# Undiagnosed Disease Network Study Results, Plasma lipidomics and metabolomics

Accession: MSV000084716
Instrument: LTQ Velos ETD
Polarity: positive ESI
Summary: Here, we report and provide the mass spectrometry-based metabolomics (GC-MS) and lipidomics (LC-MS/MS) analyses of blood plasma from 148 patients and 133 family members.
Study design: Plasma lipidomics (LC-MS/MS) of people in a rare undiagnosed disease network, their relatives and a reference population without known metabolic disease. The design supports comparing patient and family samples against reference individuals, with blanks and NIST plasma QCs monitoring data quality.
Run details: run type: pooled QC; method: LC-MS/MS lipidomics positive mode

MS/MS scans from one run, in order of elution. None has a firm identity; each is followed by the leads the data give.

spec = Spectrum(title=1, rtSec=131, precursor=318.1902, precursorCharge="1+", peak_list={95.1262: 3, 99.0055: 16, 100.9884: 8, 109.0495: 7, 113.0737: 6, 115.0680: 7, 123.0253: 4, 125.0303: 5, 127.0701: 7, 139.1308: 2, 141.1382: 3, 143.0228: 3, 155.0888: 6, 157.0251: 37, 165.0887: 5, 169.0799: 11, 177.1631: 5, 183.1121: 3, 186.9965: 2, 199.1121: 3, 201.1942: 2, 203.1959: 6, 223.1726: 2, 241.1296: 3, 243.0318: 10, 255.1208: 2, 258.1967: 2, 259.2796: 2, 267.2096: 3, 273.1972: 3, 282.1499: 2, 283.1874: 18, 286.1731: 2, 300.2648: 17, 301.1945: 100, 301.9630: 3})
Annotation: Composition C15H28NO6+; not identified further. This scan alone may not settle the call. Some main peaks are unassigned, so the spectrum may be mixed.

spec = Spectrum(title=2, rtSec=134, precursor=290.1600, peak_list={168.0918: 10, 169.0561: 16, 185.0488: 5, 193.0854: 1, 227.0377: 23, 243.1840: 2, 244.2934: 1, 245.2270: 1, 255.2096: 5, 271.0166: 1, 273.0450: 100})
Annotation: Composition C13H24NO6+; not identified further. This scan alone may not settle the call. Some main peaks are unassigned, so the spectrum may be mixed.

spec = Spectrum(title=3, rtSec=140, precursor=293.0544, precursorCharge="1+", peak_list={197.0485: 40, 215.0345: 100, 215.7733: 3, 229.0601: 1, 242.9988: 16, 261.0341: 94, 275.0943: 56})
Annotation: Likely inorganic or metal-containing ion. This scan alone may not settle the call. Confidence 0.78.

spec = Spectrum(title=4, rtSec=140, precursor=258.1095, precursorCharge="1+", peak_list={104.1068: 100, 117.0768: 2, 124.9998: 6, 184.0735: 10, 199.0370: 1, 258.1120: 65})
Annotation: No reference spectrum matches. Ranked ion formulas (unconfirmed): C8H21NO6P+ (score 0.76, explains 92%); C10H21KNO4+ (score 0.13, explains 92%). Assuming C8H21NO6P+: fragment formulas: 184.0735 C5H15NO4P+, 124.9998 C2H6O4P+, 104.1068 C5H14NO+.

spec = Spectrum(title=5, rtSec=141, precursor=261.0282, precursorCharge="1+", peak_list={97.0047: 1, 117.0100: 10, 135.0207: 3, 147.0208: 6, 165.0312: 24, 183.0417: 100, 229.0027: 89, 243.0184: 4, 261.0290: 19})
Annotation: Likely metal adduct ion. Confidence 0.72.

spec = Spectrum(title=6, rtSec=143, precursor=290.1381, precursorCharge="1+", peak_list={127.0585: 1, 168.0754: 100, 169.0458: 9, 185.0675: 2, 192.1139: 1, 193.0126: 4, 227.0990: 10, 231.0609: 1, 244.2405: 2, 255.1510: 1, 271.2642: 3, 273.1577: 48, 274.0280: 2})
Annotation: Best ion formula, uncertain: C16H20NO4+. This scan alone may not settle the call. Some main peaks are unassigned, so the spectrum may be mixed.

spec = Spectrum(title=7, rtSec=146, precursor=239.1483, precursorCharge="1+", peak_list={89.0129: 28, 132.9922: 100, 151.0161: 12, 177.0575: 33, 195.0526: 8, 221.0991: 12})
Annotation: Composition C10H23O6+; not identified further. This scan alone may not settle the call. Some main peaks are unassigned, so the spectrum may be mixed.

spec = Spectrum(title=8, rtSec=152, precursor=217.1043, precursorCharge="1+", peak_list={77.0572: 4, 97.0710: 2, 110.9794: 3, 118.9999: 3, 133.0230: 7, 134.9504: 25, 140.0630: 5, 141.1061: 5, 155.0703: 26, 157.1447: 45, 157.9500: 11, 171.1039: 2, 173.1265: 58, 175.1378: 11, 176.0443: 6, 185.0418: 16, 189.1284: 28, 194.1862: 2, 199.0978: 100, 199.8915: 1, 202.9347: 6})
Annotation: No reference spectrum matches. Formula: undetermined.

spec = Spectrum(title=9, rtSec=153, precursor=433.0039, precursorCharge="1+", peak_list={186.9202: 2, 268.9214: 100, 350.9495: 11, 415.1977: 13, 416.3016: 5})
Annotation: Likely inorganic or metal-containing ion. Confidence 0.65.

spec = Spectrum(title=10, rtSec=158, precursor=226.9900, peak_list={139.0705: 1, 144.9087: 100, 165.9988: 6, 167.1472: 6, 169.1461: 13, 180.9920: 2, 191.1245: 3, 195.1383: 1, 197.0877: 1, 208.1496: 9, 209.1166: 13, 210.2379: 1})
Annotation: Likely inorganic or metal-containing ion. This scan alone may not settle the call. Confidence 0.78.

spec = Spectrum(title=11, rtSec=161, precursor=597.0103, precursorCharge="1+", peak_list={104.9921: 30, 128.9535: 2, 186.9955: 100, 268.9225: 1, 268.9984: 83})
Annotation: Likely salt cluster ion: C14H21O14Na8+. Confidence 0.94.

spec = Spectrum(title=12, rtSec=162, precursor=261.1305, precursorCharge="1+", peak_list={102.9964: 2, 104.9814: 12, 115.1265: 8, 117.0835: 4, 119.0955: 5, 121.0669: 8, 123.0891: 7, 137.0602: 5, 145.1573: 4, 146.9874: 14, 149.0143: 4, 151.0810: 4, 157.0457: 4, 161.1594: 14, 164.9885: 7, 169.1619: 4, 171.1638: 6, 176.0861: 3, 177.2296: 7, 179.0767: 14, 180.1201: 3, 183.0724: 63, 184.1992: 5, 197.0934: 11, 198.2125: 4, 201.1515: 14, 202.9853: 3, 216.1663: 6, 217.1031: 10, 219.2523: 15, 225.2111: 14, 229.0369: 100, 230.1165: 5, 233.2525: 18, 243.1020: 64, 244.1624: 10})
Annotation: Composition C10H22NaO6+; not identified further. Another ion of the same compound would help confirm this. Some main peaks are unassigned, so the spectrum may be mixed.

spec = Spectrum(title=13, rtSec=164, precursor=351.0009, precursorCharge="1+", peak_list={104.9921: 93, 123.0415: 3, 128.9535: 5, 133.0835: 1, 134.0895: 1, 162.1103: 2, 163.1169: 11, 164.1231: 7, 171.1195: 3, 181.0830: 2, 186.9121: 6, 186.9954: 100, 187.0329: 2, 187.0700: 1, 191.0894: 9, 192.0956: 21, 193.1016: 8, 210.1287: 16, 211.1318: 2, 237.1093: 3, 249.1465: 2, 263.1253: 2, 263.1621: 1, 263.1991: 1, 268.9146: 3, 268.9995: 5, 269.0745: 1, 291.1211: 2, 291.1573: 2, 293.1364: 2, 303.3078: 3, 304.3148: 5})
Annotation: Likely salt cluster ion: C8H12O8Na5+. This scan alone may not settle the call. Confidence 0.95.

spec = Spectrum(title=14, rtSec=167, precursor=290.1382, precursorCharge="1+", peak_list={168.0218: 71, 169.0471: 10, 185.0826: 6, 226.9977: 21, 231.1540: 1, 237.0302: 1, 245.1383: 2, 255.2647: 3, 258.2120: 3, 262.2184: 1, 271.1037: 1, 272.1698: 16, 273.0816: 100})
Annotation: Best ion formula, uncertain: C16H20NO4+. This scan alone may not settle the call. Some main peaks are unassigned, so the spectrum may be mixed.

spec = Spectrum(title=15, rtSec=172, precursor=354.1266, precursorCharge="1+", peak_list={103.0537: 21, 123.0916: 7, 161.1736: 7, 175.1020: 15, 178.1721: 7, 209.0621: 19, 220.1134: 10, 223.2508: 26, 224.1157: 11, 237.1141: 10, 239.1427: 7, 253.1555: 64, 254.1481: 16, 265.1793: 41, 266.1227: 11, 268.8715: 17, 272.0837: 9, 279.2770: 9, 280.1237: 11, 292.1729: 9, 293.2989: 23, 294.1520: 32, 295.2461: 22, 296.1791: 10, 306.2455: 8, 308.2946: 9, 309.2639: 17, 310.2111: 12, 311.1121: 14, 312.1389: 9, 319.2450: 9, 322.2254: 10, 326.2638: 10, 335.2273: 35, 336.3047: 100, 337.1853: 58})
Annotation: Composition C19H20N3O2S+; not identified further. This scan alone may not settle the call. Some main peaks are unassigned, so the spectrum may be mixed.

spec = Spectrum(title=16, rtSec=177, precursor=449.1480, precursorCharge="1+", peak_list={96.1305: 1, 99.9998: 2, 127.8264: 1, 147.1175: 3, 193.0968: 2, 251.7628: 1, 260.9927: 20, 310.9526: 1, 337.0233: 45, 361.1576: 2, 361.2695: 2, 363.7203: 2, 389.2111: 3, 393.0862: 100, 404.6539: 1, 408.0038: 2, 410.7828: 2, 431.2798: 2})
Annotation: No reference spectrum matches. Ranked ion formulas (unconfirmed): C20H25N4O6S+ (score 0.18, explains 58%). Losses from the precursor: C4H8 to 393.0862.
